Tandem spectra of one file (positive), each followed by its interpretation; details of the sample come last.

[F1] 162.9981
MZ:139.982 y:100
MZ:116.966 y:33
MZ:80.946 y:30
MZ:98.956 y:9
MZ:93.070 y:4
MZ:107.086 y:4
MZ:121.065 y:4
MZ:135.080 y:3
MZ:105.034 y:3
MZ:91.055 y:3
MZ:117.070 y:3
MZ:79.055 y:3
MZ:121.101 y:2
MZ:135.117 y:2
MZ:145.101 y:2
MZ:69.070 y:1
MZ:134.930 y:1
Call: Reads as inorganic or metal-containing ion. Confidence 0.80. RT 521 s.

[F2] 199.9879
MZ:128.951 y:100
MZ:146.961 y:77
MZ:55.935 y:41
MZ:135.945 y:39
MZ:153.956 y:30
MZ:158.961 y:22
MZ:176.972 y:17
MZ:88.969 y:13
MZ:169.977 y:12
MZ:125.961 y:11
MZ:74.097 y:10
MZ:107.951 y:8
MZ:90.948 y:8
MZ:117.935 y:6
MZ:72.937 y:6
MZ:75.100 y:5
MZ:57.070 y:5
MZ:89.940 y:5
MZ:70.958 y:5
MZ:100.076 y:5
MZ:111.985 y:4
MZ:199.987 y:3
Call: Reads as inorganic or metal-containing ion. Confidence 0.80. RT 522 s.

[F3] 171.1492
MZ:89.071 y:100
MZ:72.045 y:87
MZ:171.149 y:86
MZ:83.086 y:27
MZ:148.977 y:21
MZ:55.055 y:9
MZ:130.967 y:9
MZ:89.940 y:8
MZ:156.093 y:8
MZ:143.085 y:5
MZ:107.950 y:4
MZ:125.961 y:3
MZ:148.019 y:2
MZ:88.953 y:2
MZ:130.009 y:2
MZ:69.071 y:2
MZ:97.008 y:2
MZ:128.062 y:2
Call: Ion C9H19N2O+, likely [M+H]+ of C9H18N2O; structure open. Confidence 0.89. RT 522 s.
Annotated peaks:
- 55.055 C4H7+
- 72.045 C3H6NO+
- 83.086 C6H11+
- 89.071 C3H9N2O+
- 171.149 precursor
Structure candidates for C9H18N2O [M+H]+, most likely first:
- 3-Cyclohexyl-1,1-dimethylurea, CN(C)C(=O)NC1CCCCC1: 50%
- other: 50%

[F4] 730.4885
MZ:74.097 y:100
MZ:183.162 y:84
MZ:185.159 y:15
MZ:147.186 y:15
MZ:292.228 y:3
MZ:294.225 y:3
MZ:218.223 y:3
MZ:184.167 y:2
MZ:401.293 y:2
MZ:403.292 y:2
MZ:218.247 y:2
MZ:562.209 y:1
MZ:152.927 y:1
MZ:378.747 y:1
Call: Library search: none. Ranked ion formulas (unconfirmed): C42H68NO9+ (55% of fragment height). Fragments with one fitting formula: 74.097 C4H12N+. RT 524 s.

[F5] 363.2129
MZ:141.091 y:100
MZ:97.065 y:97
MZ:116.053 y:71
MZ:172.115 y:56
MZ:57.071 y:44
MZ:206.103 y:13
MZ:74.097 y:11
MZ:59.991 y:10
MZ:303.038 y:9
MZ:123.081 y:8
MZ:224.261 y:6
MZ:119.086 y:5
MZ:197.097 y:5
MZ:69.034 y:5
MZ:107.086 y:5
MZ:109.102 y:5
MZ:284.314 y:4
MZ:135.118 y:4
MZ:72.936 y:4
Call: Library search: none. Ranked ion formulas (unconfirmed): C17H35N2O2S2+ (73% of fragment height). If right, neutral C17H34N2O2S2, [M+H]+. If C17H35N2O2S2+: assigned ions: 206.103 C9H20NS2+, 172.115 C9H18NS+, 141.091 C8H13O2+, 135.118 C10H15+, 123.081 C8H11O+, 119.086 C9H11+, 116.053 C5H10NS+, 109.102 C8H13+, 107.086 C8H11+, 97.065 C6H9O+, 74.097 C4H12N+, 69.034 C4H5O+, 59.991 CH2NS+, 57.071 C4H9+. RT 526 s.

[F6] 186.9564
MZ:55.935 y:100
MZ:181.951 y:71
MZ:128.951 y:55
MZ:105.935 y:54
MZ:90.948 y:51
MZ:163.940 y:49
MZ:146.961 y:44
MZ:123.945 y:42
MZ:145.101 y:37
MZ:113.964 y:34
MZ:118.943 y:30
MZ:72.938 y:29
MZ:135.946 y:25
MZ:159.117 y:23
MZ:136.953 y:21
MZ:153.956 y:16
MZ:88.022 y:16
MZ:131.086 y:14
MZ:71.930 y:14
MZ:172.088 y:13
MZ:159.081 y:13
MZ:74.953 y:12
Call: Reads as inorganic or metal-containing ion. Confidence 0.80. RT 527 s.

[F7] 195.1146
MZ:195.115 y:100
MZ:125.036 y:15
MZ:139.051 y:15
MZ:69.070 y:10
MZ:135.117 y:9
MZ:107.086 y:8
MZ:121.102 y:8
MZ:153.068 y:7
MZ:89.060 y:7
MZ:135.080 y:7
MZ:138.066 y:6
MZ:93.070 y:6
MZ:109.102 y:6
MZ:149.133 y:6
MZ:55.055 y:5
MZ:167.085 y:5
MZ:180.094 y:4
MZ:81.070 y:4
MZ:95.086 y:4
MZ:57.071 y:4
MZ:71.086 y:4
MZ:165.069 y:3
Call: Ion C8H20O3P+, likely [M+H]+ of C8H19O3P; structure open. Class: Organic phosphonic acids and derivatives. Confidence 0.77. RT 527 s.
Annotated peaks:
- 55.055 C4H7+
- 57.071 C4H9+
- 69.070 C5H9+
- 71.086 C5H11+
- 81.070 C6H9+
- 93.070 C7H9+
- 95.086 C7H11+
- 107.086 C8H11+
- 109.102 C8H13+
- 125.036 C3H10O3P+
- 139.051 C4H12O3P+
- 153.068 C5H14O3P+
- 165.069 C6H14O3P+
- 195.115 precursor
Structure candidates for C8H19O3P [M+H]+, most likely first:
- Octylphosphonic acid, CCCCCCCCP(=O)(O)O: 15%
- other: 85%

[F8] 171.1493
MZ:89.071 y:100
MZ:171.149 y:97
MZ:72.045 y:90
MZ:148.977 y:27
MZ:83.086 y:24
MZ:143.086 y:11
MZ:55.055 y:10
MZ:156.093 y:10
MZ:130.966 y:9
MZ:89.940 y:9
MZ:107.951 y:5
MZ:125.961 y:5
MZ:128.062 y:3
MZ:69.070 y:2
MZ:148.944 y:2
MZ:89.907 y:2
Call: Tentatively 3-Cyclohexyl-1,1-dimethylurea, CN(C)C(=O)NC1CCCCC1 (C9H18N2O, [M+H]+). Confidence 0.55. RT 528 s.
Annotated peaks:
- 55.055 C4H7+
- 72.045 C3H6NO+
- 83.086 C6H11+
- 89.071 C3H9N2O+
- 171.149 precursor
Structure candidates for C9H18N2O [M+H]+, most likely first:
- 3-Cyclohexyl-1,1-dimethylurea, CN(C)C(=O)NC1CCCCC1: 55%
- other: 45%

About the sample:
Source given for the study: environmental samples
Mass spectrometer: Q Exactive HF
Preparation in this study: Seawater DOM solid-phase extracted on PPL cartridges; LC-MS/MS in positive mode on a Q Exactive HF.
Sample: setting: incubation experiment E3; method: LC-MS/MS positive mode, Q Exactive HF; extract: PPL solid-phase extraction; material: seawater dissolved organic matter
Title: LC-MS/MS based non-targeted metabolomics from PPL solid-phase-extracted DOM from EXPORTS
